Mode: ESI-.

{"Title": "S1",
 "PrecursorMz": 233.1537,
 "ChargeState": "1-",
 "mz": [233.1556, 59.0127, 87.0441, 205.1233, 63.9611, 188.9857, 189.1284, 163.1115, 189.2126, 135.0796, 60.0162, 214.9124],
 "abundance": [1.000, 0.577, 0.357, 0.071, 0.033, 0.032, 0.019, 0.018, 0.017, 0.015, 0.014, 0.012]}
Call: Ranked ion formulas (unconfirmed): C15H21O2- (score 0.86, explains 53%). Top candidate: [M-H]- of C15H22O2. Under C15H21O2-: fragments: 87.0441 C4H7O2-, 59.0127 C2H3O2-.

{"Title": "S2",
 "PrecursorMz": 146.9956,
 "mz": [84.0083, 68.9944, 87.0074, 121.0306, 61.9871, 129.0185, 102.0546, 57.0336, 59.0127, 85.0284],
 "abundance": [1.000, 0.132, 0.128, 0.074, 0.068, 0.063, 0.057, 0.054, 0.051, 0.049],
 "ann": ["C3H2NO2- loss of CH2ClN", "", "", "", "", "", "", "", "C2H3O2- loss of C2HClN2", ""]}
Call: Likely formula C4H4N2O2 ([M+Cl]-, ion C4H4ClN2O2-). Another ion of the same compound would help confirm this.

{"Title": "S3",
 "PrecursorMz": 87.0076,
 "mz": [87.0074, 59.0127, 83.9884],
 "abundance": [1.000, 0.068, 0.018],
 "ann": ["C3H3O3- precursor", "C2H3O2- loss of CO", ""]}
Call: Ion formula probably C3H3O3-. A better scan would help confirm this.
Possible structures for C3H4O3 [M-H]- (probability): Glycidic acid, O=C(O)C1CO1 20% | 2,3-dihydroxycyclopropan-1-one, O=C1C(O)C1O 4% | something else 76%

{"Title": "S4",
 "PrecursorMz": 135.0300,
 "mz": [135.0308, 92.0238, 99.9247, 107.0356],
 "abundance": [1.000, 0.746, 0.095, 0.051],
 "ann": ["C5H3N4O- precursor", "C4H2N3- loss of HNCO", "", "C4H3N4- loss of CO"]}
Call: Likely formula C5H4N4O ([M-H]-, ion C5H3N4O-). A better scan would help confirm this.
Possible structures for C5H4N4O [M-H]- (probability): Hypoxanthine, Oc1ncnc2nc[nH]c12 13% | 2-Hydroxypurine, O=c1ncc2[nH]cnc2[nH]1 5% | something else 82%

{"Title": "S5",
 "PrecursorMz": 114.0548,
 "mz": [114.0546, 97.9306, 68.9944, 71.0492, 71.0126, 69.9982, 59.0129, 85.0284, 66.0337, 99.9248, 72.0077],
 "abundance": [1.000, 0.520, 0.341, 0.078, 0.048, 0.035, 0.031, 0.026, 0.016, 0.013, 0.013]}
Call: The ion is C5H8NO2-. A better scan would help confirm this.

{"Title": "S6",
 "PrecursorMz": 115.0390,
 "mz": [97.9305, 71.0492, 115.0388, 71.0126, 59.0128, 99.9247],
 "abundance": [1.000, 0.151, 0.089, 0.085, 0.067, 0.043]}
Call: Likely formula C5H8O3 ([M-H]-, ion C5H7O3-).

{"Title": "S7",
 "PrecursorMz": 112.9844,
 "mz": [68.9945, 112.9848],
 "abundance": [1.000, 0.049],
 "ann": ["CF3- loss of CO2", "C2F3O2- precursor"]}
Call: Likely Trifluoroacetic acid, O=C(O)C(F)(F)F (C2HF3O2, [M-H]-).
Possible structures for C2HF3O2 [M-H]- (probability): Trifluoroacetic acid, O=C(O)C(F)(F)F 82% | something else 18%

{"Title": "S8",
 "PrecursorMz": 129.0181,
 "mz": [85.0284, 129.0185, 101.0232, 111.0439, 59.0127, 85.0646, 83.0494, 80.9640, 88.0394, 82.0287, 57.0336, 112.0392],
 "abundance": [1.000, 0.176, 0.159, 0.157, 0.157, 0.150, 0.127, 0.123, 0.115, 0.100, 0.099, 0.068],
 "ann": ["C4H5O2- loss of CO2", "C5H5O4- precursor", "C4H5O3- loss of CO", "", "C2H3O2- loss of C3H2O2", "", "", "", "", "", "C3H5O- loss of C2O3", ""]}
Call: The ion is C5H5O4-. A better scan would help confirm this.

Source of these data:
Source given for the study: Rattus norvegicus
Mass spectrometer: Thermo Q Exactive HF-X Orbitrap
This injection: method: negative ion mode, reversed phase HSS T3; material: Rat H9C2 cell line; chromatography: Reversed phase; ACQUITY UPLC HSS T3 (100 x 2.1mm,1.8um)
Title: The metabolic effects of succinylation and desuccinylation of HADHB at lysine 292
